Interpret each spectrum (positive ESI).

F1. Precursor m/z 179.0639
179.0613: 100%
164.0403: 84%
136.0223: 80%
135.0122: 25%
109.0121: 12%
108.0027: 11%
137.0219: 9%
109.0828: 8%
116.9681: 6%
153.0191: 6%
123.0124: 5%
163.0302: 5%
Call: Ranked ion formulas (unconfirmed): C9H11N2S+ 0.87. Top candidate: [M+H]+ of C9H10N2S. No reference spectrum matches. Eluted at 169 s.

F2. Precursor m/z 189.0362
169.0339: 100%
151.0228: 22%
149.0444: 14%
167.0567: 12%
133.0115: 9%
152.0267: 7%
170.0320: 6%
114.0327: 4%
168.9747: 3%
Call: Ion formula probably C5H10NaO6+. Another ion of the same compound would help confirm this. Much of the strong signal is not assigned to this ion. Eluted at 186 s.

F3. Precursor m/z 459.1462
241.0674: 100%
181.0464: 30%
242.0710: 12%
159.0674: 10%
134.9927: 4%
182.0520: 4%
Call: Composition C18H28NaO12+; not identified further. Eluted at 192 s.

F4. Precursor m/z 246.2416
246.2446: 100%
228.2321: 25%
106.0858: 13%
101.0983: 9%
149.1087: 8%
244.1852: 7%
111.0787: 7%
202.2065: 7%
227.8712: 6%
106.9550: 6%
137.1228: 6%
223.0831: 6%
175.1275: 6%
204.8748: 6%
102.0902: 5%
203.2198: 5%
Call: Mass differences fit H2O to 228.2321. Low-mass fragments fit 106.0858 C4H12NO2+. No formula scored well. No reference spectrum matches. Eluted at 256 s.

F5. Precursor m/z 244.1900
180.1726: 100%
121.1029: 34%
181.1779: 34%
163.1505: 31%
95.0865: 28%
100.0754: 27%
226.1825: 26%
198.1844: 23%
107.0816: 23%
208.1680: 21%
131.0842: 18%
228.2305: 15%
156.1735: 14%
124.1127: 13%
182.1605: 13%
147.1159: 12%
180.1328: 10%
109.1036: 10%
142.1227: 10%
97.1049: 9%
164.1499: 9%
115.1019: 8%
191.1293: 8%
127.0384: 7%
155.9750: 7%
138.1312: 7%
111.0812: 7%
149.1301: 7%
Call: Ion formula probably C13H26NO3+. This scan alone may not settle the call. Eluted at 257 s.

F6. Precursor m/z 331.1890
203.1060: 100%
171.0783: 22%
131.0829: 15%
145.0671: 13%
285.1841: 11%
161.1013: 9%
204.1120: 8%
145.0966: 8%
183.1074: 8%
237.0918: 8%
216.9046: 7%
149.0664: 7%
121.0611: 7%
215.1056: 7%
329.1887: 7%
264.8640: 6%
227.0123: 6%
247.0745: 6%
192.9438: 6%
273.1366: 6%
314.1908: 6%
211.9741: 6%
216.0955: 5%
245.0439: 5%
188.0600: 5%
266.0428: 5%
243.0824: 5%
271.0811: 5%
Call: C20H27O4+; most likely C20H26O4 as [M+H]+. No structure assigned. This scan alone may not settle the call. Eluted at 274 s.
Peak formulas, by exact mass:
- 285.1841 C19H25O2+ loss of CH2O2
- 203.1060 C13H15O2+ loss of C7H12O2

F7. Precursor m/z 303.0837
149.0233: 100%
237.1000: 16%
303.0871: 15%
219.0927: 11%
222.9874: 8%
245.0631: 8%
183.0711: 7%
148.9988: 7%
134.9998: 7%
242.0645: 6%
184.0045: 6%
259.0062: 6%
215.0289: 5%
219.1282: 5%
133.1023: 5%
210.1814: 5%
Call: Ion formula probably C14H16NaO6+. Eluted at 280 s.
Peak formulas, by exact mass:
- 303.0871 C14H16NaO6+ (precursor)
- 149.0233 C8H5O3+ loss of C6H11NaO3

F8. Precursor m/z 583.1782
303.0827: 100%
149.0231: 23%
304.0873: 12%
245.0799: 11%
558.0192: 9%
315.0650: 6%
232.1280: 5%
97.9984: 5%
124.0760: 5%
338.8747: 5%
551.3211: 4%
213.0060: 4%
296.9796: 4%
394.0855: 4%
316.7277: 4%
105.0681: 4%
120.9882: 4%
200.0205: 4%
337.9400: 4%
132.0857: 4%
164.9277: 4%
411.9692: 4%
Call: Composition C28H32NaO12+; not identified further. Eluted at 282 s.

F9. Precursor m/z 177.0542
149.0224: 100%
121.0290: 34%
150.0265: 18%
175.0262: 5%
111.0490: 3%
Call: Ion formula probably C10H9O3+. This scan alone may not settle the call. Eluted at 292 s.

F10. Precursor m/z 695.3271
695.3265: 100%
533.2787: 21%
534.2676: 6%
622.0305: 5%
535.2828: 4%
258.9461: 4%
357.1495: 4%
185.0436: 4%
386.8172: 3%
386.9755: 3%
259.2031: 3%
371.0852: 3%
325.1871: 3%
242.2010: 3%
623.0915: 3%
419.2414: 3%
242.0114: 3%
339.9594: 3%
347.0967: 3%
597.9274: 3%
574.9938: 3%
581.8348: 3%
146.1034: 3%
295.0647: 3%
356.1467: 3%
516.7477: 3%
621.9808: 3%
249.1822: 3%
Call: Ion formula probably C33H52NaO14+. This scan alone may not settle the call. Eluted at 310 s.

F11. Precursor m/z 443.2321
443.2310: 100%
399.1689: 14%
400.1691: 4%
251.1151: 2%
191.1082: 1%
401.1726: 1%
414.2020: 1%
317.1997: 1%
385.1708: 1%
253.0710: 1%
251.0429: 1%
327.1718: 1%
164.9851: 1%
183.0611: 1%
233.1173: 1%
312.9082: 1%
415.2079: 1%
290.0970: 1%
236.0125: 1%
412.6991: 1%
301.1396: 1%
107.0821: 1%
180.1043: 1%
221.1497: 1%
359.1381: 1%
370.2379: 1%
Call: Ion formula probably C28H31N2O3+. Eluted at 316 s.

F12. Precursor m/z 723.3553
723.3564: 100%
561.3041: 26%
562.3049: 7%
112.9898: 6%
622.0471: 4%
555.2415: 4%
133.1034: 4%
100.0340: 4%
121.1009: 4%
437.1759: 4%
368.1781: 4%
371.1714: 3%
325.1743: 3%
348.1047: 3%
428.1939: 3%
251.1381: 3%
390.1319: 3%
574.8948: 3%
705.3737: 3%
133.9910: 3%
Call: Ion formula probably C35H56NaO14+. This scan alone may not settle the call. Eluted at 330 s.

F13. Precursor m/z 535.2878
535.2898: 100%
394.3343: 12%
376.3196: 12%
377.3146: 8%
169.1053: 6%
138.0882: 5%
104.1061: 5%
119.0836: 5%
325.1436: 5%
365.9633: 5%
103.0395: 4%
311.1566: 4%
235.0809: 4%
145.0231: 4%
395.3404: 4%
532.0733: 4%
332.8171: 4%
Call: Ion formula probably C27H44NaO9+. This scan alone may not settle the call. Eluted at 338 s.

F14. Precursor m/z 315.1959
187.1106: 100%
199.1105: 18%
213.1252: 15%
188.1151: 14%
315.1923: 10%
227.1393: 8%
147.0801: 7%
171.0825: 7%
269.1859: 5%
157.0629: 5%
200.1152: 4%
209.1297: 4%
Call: Ion formula probably C20H27O3+. This scan alone may not settle the call. Eluted at 349 s.

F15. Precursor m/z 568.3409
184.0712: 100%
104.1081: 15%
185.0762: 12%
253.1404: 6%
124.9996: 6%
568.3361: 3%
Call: Composition C30H51NO7P+; not identified further. This scan alone may not settle the call. Eluted at 349 s.

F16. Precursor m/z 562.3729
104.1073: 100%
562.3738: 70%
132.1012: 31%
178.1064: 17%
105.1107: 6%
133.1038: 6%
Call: [M+H]+ of C32H51NO7; a weak lead is LDGCC 22:6, CCC=CCC=CCC=CCC=CCC=CCC=CCCC(=O)OCC(O)COC(OCC[N+](C)(C)C)C(=O)[O-] or something close to it. This scan alone may not settle the call. Eluted at 354 s.
Peak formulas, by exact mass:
- 562.3738 C32H52NO7+ (precursor)
- 132.1012 C6H14NO2+
- 104.1073 C5H14NO+
Structure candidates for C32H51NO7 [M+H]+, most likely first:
- LDGCC 22:6, CCC=CCC=CCC=CCC=CCC=CCC=CCCC(=O)OCC(O)COC(OCC[N+](C)(C)C)C(=O)[O-], p=0.62
- other, p=0.38

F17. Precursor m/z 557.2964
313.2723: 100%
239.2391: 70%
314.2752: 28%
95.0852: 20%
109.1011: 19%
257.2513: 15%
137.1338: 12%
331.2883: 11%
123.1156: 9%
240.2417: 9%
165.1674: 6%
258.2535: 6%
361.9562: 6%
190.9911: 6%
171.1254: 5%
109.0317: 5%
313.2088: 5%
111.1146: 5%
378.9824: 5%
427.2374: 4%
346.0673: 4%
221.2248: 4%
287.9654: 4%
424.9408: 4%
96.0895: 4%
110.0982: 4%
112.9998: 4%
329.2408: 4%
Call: Low-mass fragments fit 109.1011 C8H13+, 95.0852 C7H11+. No formula scored well. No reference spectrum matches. Eluted at 356 s.

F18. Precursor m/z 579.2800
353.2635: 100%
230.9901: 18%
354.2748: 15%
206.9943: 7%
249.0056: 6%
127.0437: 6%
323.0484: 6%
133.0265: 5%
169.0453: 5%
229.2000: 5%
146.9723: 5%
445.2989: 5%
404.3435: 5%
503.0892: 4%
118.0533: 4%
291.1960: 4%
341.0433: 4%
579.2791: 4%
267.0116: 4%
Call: Composition C25H48NaO11S+; not identified further. Another ion of the same compound would help confirm this. Eluted at 356 s.

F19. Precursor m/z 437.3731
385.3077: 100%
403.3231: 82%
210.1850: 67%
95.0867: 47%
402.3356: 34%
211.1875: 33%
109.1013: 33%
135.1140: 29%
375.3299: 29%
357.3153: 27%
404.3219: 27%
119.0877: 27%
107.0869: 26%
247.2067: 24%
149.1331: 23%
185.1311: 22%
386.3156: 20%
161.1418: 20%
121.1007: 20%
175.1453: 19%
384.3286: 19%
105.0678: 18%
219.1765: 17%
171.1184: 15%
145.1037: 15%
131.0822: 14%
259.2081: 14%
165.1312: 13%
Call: Mass differences fit H2O + NH3 to 402.3356. Low-mass fragments fit 149.1331 C11H17+, 131.0822 C5H11N2O2+, 121.1007 C9H13+, 109.1013 C8H13+. No formula scored well. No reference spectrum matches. Eluted at 364 s.

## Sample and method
Study organism: Coral
Mass spectrometer: Q Exactive
Study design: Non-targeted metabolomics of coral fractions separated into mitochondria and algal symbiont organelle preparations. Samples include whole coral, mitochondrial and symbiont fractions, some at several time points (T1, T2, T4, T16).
Data set: Coral Organelles
Tags: Coral, non-targted metabolomics
MassIVE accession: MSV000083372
